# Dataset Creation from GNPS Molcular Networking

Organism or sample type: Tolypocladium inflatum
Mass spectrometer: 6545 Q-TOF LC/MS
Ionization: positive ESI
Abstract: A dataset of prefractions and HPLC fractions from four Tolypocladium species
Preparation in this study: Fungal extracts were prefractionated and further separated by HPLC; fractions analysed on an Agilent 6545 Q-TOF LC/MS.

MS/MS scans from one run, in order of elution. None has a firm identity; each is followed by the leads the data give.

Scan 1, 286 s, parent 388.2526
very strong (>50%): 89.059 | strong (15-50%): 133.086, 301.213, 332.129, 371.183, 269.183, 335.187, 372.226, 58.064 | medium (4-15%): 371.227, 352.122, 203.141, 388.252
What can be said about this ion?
Ion formula probably C16H38NO9+. The call may need more than this one scan.

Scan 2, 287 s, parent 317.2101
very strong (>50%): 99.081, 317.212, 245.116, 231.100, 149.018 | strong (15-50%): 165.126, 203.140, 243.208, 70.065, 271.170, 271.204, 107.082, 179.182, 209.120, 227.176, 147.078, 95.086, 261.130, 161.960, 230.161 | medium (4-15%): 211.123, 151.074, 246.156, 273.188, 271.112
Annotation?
Mass differences fit CH2O2 to 271.204. Fragments with one fitting formula: 95.086 C7H11+, 70.065 C4H8N+. Often a marker: 70.065 (proline immonium); isomers are possible.

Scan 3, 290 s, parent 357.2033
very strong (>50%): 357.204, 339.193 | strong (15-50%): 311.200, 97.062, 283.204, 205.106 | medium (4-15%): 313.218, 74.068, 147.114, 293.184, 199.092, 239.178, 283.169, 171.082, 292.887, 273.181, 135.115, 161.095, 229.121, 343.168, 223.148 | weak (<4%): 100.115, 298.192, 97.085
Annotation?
Ion formula probably C20H30NaO4+.

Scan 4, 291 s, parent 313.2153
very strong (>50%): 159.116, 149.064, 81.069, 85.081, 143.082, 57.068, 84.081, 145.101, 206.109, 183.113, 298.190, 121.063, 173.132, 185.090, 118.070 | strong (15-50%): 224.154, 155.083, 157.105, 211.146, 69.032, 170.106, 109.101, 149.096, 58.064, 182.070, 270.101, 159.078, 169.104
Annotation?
Fragments with one fitting formula: 159.116 C12H15+, 145.101 C11H13+, 84.081 C5H10N+. Often a marker: 84.081 (lysine or pipecolate immonium); isomers are possible.

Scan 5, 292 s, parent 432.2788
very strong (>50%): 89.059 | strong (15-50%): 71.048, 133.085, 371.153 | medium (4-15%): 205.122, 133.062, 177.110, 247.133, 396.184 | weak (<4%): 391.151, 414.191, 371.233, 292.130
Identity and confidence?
Likely Nonaethylene glycol, OCCOCCOCCOCCOCCOCCOCCOCCOCCO (C18H38O10, [M+NH4]+). Class: Organooxygen compounds. This scan alone may not settle the call.
Chance of each structure for C18H38O10 [M+NH4]+: Nonaethylene glycol, OCCOCCOCCOCCOCCOCCOCCOCCOCCO: 0.77; none of these: 0.23

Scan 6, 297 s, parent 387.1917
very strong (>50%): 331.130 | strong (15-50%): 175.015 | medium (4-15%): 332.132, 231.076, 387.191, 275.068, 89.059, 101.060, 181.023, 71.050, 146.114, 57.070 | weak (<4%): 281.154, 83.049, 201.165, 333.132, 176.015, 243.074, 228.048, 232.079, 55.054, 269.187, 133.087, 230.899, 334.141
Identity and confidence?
Ion formula probably C21H27N2O5+.

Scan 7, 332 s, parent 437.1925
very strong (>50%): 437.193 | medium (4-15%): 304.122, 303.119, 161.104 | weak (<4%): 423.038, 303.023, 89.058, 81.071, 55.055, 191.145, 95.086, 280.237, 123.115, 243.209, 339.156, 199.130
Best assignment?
Ion formula probably C24H30NaO6+. This scan alone may not settle the call.

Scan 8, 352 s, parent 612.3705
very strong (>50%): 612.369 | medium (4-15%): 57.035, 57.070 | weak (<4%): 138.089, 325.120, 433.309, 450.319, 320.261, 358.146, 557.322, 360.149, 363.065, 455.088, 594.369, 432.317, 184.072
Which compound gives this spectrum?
Mass differences fit C6H10O5 to 450.319. Fragments with one fitting formula: 57.070 C4H9+.

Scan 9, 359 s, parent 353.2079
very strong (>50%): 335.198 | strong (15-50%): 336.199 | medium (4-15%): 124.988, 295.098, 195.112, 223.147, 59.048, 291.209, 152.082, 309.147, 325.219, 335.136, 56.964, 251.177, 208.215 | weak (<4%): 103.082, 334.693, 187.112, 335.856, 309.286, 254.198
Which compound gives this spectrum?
Tentative formulas, best first: C21H30NaO3+, score 0.09. Mass differences fit H2O to 335.198. Fragments with one fitting formula: 59.048 C3H7O+.

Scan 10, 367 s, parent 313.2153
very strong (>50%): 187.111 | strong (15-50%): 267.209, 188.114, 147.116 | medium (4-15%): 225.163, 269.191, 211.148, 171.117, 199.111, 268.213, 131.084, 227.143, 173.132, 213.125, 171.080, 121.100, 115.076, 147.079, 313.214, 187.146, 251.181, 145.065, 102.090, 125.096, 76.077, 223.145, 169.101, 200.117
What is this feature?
Likely formula C21H28O2 ([M+H]+, ion C21H29O2+). Class: Prenol lipids.

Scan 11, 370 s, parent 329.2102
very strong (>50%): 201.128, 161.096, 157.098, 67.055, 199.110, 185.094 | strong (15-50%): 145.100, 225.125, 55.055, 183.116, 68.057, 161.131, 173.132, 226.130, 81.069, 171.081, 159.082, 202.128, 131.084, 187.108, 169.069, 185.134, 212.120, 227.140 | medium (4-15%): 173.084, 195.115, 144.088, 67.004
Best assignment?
Composition C21H29O3+; not identified further.

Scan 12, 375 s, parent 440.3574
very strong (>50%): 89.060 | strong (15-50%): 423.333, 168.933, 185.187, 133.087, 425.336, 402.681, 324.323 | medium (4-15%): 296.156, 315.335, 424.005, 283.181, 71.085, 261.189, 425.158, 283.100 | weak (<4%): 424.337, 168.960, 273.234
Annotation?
Ion formula probably C22H50NO7+. The call may need more than this one scan.
Chance of each structure for C22H46O7 [M+NH4]+: CCCCCCCCCCOCCOCCOCCOCCOCCOCCO: 0.30; CC(C)CCCCCCCOCCOCCOCCOCCOCCOCCO: 0.03; none of these: 0.67

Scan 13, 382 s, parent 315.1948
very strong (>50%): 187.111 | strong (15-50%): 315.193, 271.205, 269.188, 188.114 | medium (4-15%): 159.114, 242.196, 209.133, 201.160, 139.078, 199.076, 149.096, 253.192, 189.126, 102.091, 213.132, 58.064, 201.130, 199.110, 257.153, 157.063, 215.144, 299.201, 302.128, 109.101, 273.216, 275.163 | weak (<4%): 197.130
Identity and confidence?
Likely formula C20H26O3 ([M+H]+, ion C20H27O3+). This scan alone may not settle the call.
Chance of each structure for C20H26O3 [M+H]+: CC(C)c1ccc2c(c1)C(=O)CC1C(C)(C(=O)O)CCCC21C: 0.16; none of these: 0.84

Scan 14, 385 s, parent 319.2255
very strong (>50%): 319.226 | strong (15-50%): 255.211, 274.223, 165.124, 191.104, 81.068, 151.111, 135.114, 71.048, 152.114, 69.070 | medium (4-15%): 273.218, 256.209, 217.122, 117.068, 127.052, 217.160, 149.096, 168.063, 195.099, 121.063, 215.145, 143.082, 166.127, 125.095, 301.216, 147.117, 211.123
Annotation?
Fragments: 255.211 C19H27+, 151.111 C10H15O+. Composition C20H31O3+; not identified further.

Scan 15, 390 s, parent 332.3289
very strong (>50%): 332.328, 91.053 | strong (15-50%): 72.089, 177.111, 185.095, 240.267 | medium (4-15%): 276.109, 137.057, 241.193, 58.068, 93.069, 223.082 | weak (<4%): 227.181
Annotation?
[M]+ of C23H42N; a weak lead is Benzyl-dimethyl-tetradecylammonium, CCCCCCCCCCCCCC[N+](C)(C)Cc1ccccc1 or something close to it.

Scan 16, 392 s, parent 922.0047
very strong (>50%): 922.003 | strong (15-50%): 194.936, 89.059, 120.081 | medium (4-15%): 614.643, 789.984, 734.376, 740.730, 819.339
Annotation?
Fragments with one fitting formula: 120.081 C8H10N+, 89.059 C4H9O2+. Often a marker: 120.081 (phenylalanine immonium), 89.059 (polyethylene glycol unit); isomers are possible.

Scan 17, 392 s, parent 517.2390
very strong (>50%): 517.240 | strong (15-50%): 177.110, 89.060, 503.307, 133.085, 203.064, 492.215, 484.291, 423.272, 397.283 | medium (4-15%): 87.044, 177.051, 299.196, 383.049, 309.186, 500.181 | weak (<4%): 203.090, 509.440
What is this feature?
Fragments with one fitting formula: 89.060 C4H9O2+, 87.044 C4H7O2+. Often a marker: 89.060 (polyethylene glycol unit); isomers are possible.

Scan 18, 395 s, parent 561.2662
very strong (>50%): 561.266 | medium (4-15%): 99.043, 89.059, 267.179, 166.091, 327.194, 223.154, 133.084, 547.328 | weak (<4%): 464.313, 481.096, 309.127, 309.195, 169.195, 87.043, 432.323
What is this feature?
Ion formula probably C28H42NaO10+.

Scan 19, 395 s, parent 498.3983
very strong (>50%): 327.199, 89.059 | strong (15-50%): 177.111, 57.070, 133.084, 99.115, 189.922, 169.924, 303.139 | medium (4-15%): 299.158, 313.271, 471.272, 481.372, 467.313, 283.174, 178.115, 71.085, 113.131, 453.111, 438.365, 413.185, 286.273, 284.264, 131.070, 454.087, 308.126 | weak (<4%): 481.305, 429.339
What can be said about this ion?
Ion formula probably C25H56NO8+.
